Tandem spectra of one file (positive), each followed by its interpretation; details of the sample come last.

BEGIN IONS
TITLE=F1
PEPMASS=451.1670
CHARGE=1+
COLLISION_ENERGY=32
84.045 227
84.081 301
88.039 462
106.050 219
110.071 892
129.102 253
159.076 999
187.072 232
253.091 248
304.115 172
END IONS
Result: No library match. No confident formula. Low-mass fragments fit 159.076 C6H11N2O3+, 129.102 C6H13N2O+, 110.071 C5H8N3+, 106.050 C3H8NO3+, 88.039 C3H6NO2+, 84.081 C5H10N+, 84.045 C4H6NO+. Commonly read as 110.071 (histidine immonium), 84.081 (lysine or pipecolate immonium), 84.045 (glutamate or glutamine fragment), though other structures fit. It comes off at 58 s.

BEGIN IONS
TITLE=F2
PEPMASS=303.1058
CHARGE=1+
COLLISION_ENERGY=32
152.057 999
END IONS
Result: [2M+H]+ of C5H5N5O, probably guanine, Nc1nc(O)c2[nH]cnc2n1. Class: Imidazopyrimidines. This ion alone may not settle the call. It comes off at 59 s.
Peak formulas, by exact mass: 152.057 C5H6N5O+

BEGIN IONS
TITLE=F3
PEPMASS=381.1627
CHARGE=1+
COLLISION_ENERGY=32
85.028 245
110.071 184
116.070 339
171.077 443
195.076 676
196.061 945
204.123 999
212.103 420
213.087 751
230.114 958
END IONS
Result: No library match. No confident formula. Low-mass fragments fit 171.077 C7H11N2O3+, 116.070 C5H10NO2+, 110.071 C5H8N3+, 85.028 C4H5O2+. Commonly read as 110.071 (histidine immonium), though other structures fit. It comes off at 59 s.

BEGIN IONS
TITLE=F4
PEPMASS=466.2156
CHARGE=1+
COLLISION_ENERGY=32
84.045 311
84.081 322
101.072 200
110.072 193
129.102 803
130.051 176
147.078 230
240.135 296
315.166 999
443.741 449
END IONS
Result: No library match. No confident formula. Low-mass fragments fit 129.102 C6H13N2O+, 84.081 C5H10N+, 84.045 C4H6NO+. Commonly read as 84.081 (lysine or pipecolate immonium), 84.045 (glutamate or glutamine fragment), though other structures fit. It comes off at 59 s.

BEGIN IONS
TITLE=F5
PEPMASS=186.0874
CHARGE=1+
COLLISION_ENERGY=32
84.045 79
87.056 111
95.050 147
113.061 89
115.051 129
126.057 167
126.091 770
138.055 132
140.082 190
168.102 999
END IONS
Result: The ion is C7H12N3O3+. This scan alone may not settle the call. The spectrum may be mixed. It comes off at 60 s.

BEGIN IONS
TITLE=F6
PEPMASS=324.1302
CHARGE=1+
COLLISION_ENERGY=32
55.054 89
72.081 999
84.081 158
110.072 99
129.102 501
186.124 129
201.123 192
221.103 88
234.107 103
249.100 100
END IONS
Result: Tentatively Anorexigenic peptide, O=C(O)CNC(=O)C(Cc1cnc[nH]1)NC(=O)C1CCC(=O)N1 or a related isomer (C13H17N5O5, [M+H]+). This scan alone may not settle the call. The spectrum may be mixed. It comes off at 60 s.
Peak formulas, by exact mass: 221.103 C10H13N4O2+; 129.102 C6H13N2O+; 110.072 C5H8N3+; 84.081 C5H10N+; 72.081 C4H10N+; 55.054 C4H7+
Possible structures (probability): 0.59 Anorexigenic peptide, O=C(O)CNC(=O)C(Cc1cnc[nH]1)NC(=O)C1CCC(=O)N1 as [M+H]+; 0.04 NC(CCC(=O)O)C(=O)NC(Cc1cnc[nH]1)C(=O)NCC(=O)O as [M+H-H2O]+; 0.37 other

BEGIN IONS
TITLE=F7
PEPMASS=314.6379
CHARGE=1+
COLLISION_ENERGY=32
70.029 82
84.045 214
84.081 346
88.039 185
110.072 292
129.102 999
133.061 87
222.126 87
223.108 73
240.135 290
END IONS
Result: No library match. No confident formula. Low-mass fragments fit 110.072 C5H8N3+, 88.039 C3H6NO2+, 84.081 C5H10N+, 84.045 C4H6NO+, 70.029 C3H4NO+. Commonly read as 110.072 (histidine immonium), 84.081 (lysine or pipecolate immonium), 84.045 (glutamate or glutamine fragment), though other structures fit. The spectrum may be mixed. It comes off at 61 s.

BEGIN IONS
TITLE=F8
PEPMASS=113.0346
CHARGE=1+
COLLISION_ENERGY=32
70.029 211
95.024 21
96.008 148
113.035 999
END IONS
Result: Likely Uracil, O=c1cc[nH]c(=O)[nH]1 or a close isomer (C4H4N2O2, [M+H]+). Class: Diazines. It comes off at 62 s.
Peak formulas, by exact mass: 113.035 C4H5N2O2+ precursor; 96.008 C4H2NO2+; 95.024 C4H3N2O+; 70.029 C3H4NO+
Possible structures for C4H4N2O2 [M+H]+ (probability): 0.40 Uracil, O=c1cc[nH]c(=O)[nH]1; 0.60 other

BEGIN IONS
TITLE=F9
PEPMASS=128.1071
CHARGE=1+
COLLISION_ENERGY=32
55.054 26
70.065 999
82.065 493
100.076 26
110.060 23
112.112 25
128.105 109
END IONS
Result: C7H14NO+; most likely C7H13NO as [M+H]+. No structure assigned. It comes off at 62 s.
Peak formulas, by exact mass: 82.065 C5H8N+; 70.065 C4H8N+
Possible structures for C7H13NO [M+H]+ (probability): 0.29 1-[(2R)-Pyrrolidin-2-yl]propan-2-one, CC(=O)CC1CCCN1; 0.71 other

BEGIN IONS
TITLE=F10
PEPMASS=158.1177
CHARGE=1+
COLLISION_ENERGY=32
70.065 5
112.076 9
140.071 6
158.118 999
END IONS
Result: C8H16NO2+; most likely C8H15NO2 as [M+H]+. No structure assigned. It comes off at 62 s.
Peak formulas, by exact mass: 158.118 C8H16NO2+ precursor; 112.076 C6H10NO+; 70.065 C4H8N+

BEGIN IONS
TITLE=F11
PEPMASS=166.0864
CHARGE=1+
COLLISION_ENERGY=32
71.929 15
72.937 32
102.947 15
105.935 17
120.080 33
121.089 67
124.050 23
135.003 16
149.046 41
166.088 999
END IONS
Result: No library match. No confident formula. Losses from the precursor: CH2O2 to 120.080. Low-mass fragments fit 120.080 C8H10N+. Commonly read as 120.080 (phenylalanine immonium), though other structures fit. It comes off at 63 s.

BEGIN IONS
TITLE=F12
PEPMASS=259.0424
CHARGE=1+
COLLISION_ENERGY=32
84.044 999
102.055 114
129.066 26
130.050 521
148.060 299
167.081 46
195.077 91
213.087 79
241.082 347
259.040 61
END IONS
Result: Ion formula probably C8H12NaO8+. This spectrum alone may not be enough to confirm it. Much of the strong signal is not assigned to this ion. It comes off at 63 s.

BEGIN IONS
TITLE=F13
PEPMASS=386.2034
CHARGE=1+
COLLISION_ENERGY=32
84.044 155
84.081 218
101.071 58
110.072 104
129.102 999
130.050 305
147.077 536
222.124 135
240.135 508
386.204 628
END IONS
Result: C16H28N5O6+; most likely C16H27N5O6 as [M+H]+. No structure assigned. Class: Polypeptides. It comes off at 63 s.
Peak formulas, by exact mass: 386.204 C16H28N5O6+ precursor; 240.135 C11H18N3O3+; 222.124 C11H16N3O2+; 147.077 C5H11N2O3+; 130.050 C5H8NO3+; 129.102 C6H13N2O+; 110.072 C5H8N3+; 101.071 C4H9N2O+; 84.081 C5H10N+; 84.044 C4H6NO+
Possible structures (probability): 0.19 NCCCCC(NC(=O)C1CCC(=O)N1)C(=O)NC(CCC(N)=O)C(=O)O as [M+H]+ (in silico); 0.04 Glu-Lys-Gln, NCCCCC(NC(=O)C(N)CCC(=O)O)C(=O)NC(CCC(N)=O)C(=O)O as [M+H-H2O]+; 0.77 other

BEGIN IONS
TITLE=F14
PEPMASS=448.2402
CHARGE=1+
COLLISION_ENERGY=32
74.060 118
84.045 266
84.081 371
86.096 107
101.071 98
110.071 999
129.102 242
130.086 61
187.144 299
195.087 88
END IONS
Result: C18H34N5O8+; most likely C18H33N5O8 as [M+H]+. No structure assigned. Class: Polypeptides. This scan alone may not settle the call. The spectrum may be mixed. It comes off at 63 s.
Peak formulas, by exact mass: 187.144 C9H19N2O2+; 130.086 C6H12NO2+; 129.102 C6H13N2O+; 110.071 C5H8N3+; 101.071 C4H9N2O+; 86.096 C5H12N+; 84.081 C5H10N+; 84.045 C4H6NO+; 74.060 C3H8NO+
Possible structures for C18H33N5O8 [M+H]+ (probability): 0.14 CC(C)C(NC(=O)C(N)CC(=O)O)C(=O)NC(CO)C(=O)NC(CCCCN)C(=O)O (in silico); 0.86 other

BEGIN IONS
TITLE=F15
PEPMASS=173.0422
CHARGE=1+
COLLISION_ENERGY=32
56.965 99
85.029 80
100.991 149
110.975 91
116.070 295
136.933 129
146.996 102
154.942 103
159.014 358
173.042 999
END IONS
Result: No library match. No confident formula. It comes off at 64 s.

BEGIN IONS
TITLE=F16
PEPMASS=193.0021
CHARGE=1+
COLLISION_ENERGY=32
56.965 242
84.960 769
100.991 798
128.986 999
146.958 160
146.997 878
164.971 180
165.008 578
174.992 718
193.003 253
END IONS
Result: Reads as calcium adduct ion (CaC4H9O6+). It comes off at 64 s.

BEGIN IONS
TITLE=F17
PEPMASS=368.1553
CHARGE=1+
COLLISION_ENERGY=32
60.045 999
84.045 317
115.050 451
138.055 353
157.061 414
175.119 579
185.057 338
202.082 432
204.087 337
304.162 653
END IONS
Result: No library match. No confident formula. Low-mass fragments fit 157.061 C6H9N2O3+, 138.055 C7H8NO2+, 115.050 C4H7N2O2+, 84.045 C4H6NO+, 60.045 C2H6NO+. Commonly read as 84.045 (glutamate or glutamine fragment), though other structures fit. The spectrum may be mixed. It comes off at 64 s.

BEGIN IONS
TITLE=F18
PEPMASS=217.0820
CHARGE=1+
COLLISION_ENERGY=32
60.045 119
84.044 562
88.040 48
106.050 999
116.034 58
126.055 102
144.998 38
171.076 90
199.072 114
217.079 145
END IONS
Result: Tentatively O=C1CCC(C(=O)NC(CO)C(=O)O)N1 or a related isomer (C8H12N2O5, [M+H]+). Class: Carboxylic acids and derivatives. It comes off at 64 s.
Peak formulas, by exact mass: 199.072 C8H11N2O4+; 171.076 C7H11N2O3+; 126.055 C6H8NO2+; 116.034 C4H6NO3+; 106.050 C3H8NO3+; 88.040 C3H6NO2+; 84.044 C4H6NO+; 60.045 C2H6NO+
Possible structures (probability): 0.54 O=C1CCC(C(=O)NC(CO)C(=O)O)N1 as [M+H]+; 0.09 H-glu-ser-oh, NC(CCC(=O)O)C(=O)NC(CO)C(=O)O as [M+H-H2O]+; 0.37 other

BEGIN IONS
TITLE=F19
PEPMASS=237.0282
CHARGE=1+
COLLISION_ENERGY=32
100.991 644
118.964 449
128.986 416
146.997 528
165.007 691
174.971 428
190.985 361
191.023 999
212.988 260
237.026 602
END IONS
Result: Reads as calcium adduct ion (CaC7H12NO4Na+). The spectrum may be mixed. It comes off at 65 s.

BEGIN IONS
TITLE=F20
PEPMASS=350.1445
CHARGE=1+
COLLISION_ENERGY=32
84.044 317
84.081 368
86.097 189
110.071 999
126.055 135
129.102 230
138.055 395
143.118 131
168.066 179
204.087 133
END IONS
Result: The ion is C14H24NO9+. This ion alone may not settle the call. The spectrum may be mixed. It comes off at 65 s.
Peak formulas, by exact mass: 204.087 C8H14NO5+; 168.066 C8H10NO3+; 138.055 C7H8NO2+; 126.055 C6H8NO2+; 86.097 C5H12N+; 84.081 C5H10N+; 84.044 C4H6NO+

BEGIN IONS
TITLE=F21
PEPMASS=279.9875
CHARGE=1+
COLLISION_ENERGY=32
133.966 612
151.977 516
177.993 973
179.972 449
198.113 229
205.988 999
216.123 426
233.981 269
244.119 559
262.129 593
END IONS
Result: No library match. Tentative formulas, best first: C6H8N3O6P2+ (score 0.38, explains 48%). Losses from the precursor: C2H2O3 to 205.988. The spectrum may be mixed. It comes off at 65 s.

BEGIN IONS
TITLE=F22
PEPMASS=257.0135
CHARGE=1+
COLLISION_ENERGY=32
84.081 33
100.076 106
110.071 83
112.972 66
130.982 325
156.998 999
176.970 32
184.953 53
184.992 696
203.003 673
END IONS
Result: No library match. No confident formula. It comes off at 65 s.

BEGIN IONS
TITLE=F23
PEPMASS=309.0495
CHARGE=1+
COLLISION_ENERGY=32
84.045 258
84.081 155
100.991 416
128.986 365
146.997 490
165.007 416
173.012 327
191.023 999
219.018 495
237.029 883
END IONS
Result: Likely metal adduct ion. It comes off at 65 s.

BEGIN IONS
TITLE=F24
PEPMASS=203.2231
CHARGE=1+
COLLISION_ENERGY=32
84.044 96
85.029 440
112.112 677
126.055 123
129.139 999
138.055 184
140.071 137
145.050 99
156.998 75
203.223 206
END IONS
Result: The ion is C10H27N4+. This scan alone may not settle the call. Much of the strong signal is not assigned to this ion. It comes off at 66 s.

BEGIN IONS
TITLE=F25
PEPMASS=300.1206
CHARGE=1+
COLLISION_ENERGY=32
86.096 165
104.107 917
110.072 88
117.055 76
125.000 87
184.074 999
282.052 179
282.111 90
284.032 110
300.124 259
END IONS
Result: Likely the lipid LPC 2:0 (C10H22NO7P, [M+H]+). It comes off at 66 s.
Peak formulas, by exact mass: 300.124 C10H23NO7P+ precursor; 184.074 C5H15NO4P+; 125.000 C2H6O4P+; 117.055 C5H9O3+; 104.107 C5H14NO+; 86.096 C5H12N+

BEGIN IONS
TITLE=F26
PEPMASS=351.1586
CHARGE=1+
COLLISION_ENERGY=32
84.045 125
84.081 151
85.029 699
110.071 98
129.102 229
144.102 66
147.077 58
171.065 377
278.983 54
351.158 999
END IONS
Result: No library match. Tentative formulas, best first: C14H27N2O6S+ (score 0.22, explains 75%). Low-mass fragments fit 144.102 C7H14NO2+, 129.102 C6H13N2O+, 110.071 C5H8N3+, 85.029 C4H5O2+, 84.081 C5H10N+, 84.045 C4H6NO+. Commonly read as 84.081 (lysine or pipecolate immonium), 84.045 (glutamate or glutamine fragment), though other structures fit. It comes off at 66 s.

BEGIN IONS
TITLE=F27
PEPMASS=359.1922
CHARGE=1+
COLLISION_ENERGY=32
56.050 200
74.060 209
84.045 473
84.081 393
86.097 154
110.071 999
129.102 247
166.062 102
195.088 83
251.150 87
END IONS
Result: The ion is C15H27N4O6+. This scan alone may not settle the call. The spectrum may be mixed. It comes off at 66 s.
Peak formulas, by exact mass: 251.150 C12H19N4O2+; 195.088 C8H11N4O2+; 129.102 C6H13N2O+; 110.071 C5H8N3+; 86.097 C5H12N+; 84.081 C5H10N+; 84.045 C4H6NO+; 74.060 C3H8NO+; 56.050 C3H6N+
Possible structures (probability): 0.25 Glu-Thr-Lys, CC(O)C(NC(=O)C(N)CCC(=O)O)C(=O)NC(CCCCN)C(=O)O as [M+H-H2O]+; 0.14 CC(O)C(NC(=O)C1CCC(=O)N1)C(=O)NC(CCCCN)C(=O)O as [M+H]+; 0.61 other

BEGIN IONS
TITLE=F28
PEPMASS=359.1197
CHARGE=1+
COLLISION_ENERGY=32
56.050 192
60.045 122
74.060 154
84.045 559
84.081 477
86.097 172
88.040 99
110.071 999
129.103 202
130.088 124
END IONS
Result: C13H19N4O8+; most likely C13H18N4O8 as [M+H]+. No structure assigned. This scan alone may not settle the call. The spectrum may be mixed. It comes off at 66 s.
Peak formulas, by exact mass: 129.103 C6H13N2O+; 110.071 C5H8N3+; 88.040 C3H6NO2+; 86.097 C5H12N+; 84.081 C5H10N+; 84.045 C4H6NO+; 74.060 C3H8NO+; 60.045 C2H6NO+; 56.050 C3H6N+
Possible structures for C13H18N4O8 [M+H]+ (probability): 0.17 NC(=O)CC(NC(=O)C(CC(=O)O)NC(=O)C1CCC(=O)N1)C(=O)O (in silico); 0.83 other

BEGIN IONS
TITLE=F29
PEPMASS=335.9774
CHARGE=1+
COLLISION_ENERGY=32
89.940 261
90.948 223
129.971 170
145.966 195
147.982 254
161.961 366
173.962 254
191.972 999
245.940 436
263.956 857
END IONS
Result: Likely inorganic or metal-containing ion. It comes off at 66 s.

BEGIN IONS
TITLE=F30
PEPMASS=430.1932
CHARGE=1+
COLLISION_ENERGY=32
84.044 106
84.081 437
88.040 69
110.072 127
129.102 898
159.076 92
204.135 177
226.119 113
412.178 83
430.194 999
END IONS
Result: C17H28N5O8+; most likely C17H27N5O8 as [M+H]+. No structure assigned. The spectrum may be mixed. It comes off at 66 s.
Peak formulas, by exact mass: 430.194 C17H28N5O8+ precursor; 226.119 C10H16N3O3+; 204.135 C8H18N3O3+; 159.076 C6H11N2O3+; 129.102 C6H13N2O+; 110.072 C5H8N3+; 88.040 C3H6NO2+; 84.081 C5H10N+; 84.044 C4H6NO+
Possible structures for C17H29N5O9 [M+H-H2O]+ (probability): 0.15 NCCCCC(NC(=O)C(CC(=O)O)NC(=O)C(N)CCC(=O)O)C(=O)NCC(=O)O (in silico); 0.85 other

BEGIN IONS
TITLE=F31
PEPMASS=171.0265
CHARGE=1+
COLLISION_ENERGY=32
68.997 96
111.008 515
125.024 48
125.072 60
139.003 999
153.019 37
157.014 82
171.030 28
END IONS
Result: Ion formula probably C5H8NaO5+. This ion alone may not settle the call. Much of the strong signal is not assigned to this ion. It comes off at 67 s.

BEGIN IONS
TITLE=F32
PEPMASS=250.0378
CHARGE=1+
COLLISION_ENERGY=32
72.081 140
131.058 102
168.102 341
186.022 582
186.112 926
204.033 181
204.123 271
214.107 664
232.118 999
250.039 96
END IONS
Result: The ion is C8H12NO6S+. This scan alone may not settle the call. Much of the strong signal is not assigned to this ion. The spectrum may be mixed. It comes off at 69 s.

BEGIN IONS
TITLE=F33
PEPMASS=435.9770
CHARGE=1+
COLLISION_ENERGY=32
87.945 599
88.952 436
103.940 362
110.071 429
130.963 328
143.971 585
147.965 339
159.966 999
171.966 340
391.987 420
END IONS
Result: Likely inorganic or metal-containing ion. It comes off at 69 s.

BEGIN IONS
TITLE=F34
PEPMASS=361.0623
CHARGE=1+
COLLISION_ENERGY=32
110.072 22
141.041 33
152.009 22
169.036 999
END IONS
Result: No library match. Tentative formulas, best first: C11H13N4O10+ (score 0.84, explains 94%). Top candidate: [M+H]+ of C11H12N4O10. It comes off at 70 s.

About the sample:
Mass spectrometer: Thermo Q Exactive HF-X Orbitrap
Preparation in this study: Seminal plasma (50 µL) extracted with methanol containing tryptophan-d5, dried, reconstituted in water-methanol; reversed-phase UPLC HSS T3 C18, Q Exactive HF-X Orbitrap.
Run type: pooled QC
Sample: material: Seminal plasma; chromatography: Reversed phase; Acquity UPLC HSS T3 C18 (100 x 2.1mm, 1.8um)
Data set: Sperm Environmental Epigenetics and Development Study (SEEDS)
